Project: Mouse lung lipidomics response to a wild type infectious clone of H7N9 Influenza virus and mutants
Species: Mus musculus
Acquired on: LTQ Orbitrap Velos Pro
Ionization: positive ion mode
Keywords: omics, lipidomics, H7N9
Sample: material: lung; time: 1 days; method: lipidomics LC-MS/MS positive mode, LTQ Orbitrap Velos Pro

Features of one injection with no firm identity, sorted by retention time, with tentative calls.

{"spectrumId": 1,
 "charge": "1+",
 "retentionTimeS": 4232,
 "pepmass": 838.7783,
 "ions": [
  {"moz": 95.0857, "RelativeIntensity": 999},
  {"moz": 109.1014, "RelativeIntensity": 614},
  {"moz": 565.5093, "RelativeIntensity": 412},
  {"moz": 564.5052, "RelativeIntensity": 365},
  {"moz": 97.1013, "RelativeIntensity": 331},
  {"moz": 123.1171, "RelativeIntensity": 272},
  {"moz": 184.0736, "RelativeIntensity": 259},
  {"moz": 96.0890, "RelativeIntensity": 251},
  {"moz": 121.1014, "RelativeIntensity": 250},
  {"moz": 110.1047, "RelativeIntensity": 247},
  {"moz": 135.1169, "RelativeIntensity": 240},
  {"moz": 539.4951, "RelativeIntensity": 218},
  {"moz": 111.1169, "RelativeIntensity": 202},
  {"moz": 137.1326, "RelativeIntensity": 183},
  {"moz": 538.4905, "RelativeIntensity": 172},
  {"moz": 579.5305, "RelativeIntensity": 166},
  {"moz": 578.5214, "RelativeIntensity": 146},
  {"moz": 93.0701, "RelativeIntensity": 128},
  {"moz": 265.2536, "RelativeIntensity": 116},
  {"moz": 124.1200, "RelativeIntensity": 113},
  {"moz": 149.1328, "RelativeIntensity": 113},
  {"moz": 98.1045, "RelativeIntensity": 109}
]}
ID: Best ion formula, uncertain: C52H102NO6+. What was isolated is the M+2 isotope of that ion. (p = 0.52)

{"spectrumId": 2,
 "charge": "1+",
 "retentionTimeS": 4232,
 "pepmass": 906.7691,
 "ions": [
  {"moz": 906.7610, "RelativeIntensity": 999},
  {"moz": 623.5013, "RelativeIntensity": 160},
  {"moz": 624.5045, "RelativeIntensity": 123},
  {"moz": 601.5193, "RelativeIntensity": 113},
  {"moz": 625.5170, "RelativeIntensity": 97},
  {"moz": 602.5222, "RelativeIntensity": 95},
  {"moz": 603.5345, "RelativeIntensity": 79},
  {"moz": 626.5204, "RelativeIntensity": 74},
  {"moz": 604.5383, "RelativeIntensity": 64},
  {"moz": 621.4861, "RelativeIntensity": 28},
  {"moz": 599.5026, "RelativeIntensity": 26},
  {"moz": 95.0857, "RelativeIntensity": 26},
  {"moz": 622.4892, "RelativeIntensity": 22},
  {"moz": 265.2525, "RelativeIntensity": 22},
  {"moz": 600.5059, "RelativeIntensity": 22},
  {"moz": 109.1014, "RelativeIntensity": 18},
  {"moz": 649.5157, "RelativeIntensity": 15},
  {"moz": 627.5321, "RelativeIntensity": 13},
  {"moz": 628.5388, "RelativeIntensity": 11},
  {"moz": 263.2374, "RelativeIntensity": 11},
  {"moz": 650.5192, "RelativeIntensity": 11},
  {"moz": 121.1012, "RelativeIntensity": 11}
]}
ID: By mass alone: 121.1012 C9H13+, 109.1014 C8H13+, 95.0857 C7H11+.

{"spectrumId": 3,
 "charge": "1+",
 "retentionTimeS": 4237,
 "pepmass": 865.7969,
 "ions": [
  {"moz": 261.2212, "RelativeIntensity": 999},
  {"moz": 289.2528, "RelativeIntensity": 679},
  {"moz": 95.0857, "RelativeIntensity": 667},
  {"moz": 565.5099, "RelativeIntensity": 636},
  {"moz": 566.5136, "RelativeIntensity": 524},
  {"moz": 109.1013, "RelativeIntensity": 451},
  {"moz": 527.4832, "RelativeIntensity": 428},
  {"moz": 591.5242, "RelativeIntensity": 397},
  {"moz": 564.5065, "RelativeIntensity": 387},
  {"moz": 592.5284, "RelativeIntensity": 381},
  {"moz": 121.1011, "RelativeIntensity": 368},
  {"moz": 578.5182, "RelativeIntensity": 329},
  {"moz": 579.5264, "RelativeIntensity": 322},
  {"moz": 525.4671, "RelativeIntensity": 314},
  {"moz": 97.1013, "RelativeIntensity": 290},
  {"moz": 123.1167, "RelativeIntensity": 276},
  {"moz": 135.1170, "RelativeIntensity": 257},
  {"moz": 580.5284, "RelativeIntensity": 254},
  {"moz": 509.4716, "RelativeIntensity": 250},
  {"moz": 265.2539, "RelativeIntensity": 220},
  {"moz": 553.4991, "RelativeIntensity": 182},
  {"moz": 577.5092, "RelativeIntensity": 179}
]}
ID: By mass alone: 123.1167 C9H15+, 121.1011 C9H13+, 109.1013 C8H13+, 97.1013 C7H13+, 95.0857 C7H11+. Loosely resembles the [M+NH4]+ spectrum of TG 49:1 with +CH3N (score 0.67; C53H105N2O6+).

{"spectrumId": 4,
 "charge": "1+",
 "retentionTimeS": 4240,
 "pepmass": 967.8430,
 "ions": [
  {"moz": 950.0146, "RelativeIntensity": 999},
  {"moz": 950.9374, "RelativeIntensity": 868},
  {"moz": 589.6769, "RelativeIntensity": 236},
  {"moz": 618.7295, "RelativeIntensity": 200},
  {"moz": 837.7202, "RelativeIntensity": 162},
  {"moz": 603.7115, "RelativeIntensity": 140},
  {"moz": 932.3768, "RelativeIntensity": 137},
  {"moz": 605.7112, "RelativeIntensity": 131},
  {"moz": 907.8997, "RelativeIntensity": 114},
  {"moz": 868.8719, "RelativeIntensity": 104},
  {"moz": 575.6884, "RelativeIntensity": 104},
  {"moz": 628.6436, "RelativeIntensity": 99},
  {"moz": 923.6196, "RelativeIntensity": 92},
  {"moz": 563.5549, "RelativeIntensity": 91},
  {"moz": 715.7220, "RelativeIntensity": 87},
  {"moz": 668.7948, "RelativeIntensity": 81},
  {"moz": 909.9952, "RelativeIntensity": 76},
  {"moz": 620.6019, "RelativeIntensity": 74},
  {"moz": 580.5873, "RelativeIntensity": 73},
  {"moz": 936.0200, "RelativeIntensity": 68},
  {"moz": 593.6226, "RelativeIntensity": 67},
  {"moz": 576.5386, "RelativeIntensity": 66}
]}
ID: Best ion formula, uncertain: C61H111N2O6+. Another ion of the same compound would help confirm this.

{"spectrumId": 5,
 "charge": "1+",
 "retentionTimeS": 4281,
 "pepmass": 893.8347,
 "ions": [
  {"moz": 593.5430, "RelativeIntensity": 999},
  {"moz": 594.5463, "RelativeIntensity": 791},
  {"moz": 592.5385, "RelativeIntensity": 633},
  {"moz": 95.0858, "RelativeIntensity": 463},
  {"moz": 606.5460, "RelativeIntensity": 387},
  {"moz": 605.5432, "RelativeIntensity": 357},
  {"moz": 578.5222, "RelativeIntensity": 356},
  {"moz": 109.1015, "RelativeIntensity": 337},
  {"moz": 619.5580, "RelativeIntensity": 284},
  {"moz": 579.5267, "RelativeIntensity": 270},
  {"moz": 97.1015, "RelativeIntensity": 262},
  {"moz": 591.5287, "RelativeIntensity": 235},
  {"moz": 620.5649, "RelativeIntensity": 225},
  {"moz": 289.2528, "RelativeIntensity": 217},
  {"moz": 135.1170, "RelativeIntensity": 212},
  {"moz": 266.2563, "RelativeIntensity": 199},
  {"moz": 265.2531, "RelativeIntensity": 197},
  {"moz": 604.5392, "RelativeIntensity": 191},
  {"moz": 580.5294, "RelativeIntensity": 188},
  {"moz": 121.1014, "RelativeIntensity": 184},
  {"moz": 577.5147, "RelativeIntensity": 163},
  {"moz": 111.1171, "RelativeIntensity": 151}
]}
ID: By mass alone: 135.1170 C10H15+, 121.1014 C9H13+, 109.1015 C8H13+, 97.1015 C7H13+, 95.0858 C7H11+.

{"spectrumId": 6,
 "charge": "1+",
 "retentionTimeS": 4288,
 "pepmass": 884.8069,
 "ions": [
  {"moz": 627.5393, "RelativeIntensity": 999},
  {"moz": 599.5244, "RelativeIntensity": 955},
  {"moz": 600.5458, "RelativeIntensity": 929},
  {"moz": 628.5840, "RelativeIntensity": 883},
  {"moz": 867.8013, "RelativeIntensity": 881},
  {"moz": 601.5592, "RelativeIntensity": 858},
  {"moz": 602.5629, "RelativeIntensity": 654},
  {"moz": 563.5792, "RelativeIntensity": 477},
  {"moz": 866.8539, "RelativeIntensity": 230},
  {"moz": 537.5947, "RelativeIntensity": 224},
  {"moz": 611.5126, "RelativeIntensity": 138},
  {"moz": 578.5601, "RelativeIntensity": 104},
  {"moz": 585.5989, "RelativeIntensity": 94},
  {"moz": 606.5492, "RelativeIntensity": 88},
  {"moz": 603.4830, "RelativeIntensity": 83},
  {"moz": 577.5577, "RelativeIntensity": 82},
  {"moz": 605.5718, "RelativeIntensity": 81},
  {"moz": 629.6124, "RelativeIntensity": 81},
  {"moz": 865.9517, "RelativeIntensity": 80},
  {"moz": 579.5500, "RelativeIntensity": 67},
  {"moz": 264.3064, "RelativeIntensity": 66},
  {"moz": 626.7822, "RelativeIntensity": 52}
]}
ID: Best ion formula, uncertain: C57H106NO5+. A better scan would help confirm this. (p = 0.79).
Chance of each structure for C57H105NO5 [M+H]+: CCCCCCC=CCC=CCCCCCCCCCC(=O)OCCCCCCC=CCCCCCCCCCC(=O)NC(CO)C(O)C=CCCCCCCCCCCCCC, p=0.07 | CCCCC=CCC=CCCCCCCCC(=O)OCCCCCCCCCCC=CCCCCCCCCCC(=O)NC(CO)C(O)C=CCCCCCCCCCCCCC, p=0.05 | CCCCCCCCCC=CCCCCCCCC(=O)OCCCCCC=CCC=CCCCCCCCCCC(=O)NC(CO)C(O)C=CCCCCCCCCCCCCC, p=0.04 | CCCCCC=CCC=CCCCCCCCCCC(=O)OCCCCCCCCCC=CCCCCCCCC(=O)NC(CO)C(O)C=CCCCCCCCCCCCCC, p=0.04 | CCCCCCC=CCC=CCCCCCCCC(=O)OCCCCCCCCC=CCCCCCCCCCC(=O)NC(CO)C(O)C=CCCCCCCCCCCCCC, p=0.04 | not listed, p=0.76

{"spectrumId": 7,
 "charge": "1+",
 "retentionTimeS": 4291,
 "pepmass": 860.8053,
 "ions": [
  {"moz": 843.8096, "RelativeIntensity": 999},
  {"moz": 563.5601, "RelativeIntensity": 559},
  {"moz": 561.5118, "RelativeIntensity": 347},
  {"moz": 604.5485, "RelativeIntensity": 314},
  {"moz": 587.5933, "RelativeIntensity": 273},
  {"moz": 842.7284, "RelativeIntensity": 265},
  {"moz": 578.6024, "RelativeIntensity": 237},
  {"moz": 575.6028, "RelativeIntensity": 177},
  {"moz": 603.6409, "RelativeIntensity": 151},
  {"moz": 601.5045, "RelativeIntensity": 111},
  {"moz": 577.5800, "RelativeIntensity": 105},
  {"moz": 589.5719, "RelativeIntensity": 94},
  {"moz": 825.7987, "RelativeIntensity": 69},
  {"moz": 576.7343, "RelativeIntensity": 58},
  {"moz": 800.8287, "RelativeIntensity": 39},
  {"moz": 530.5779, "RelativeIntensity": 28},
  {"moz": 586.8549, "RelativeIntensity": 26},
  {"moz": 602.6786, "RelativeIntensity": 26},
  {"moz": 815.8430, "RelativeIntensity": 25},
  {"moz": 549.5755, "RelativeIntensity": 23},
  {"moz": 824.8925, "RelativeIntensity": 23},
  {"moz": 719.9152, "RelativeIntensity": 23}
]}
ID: Best ion formula, uncertain: C55H106NO5+.

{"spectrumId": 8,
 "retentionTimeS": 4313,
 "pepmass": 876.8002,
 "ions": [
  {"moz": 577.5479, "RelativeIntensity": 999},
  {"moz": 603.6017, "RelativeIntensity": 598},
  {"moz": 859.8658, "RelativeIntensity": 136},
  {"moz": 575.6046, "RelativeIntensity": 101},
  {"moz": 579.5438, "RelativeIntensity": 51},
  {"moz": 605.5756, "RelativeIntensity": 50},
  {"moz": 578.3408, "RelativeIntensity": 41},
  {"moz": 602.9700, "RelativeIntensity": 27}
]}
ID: Best ion formula, uncertain: C55H106NO6+. A better scan would help confirm this.
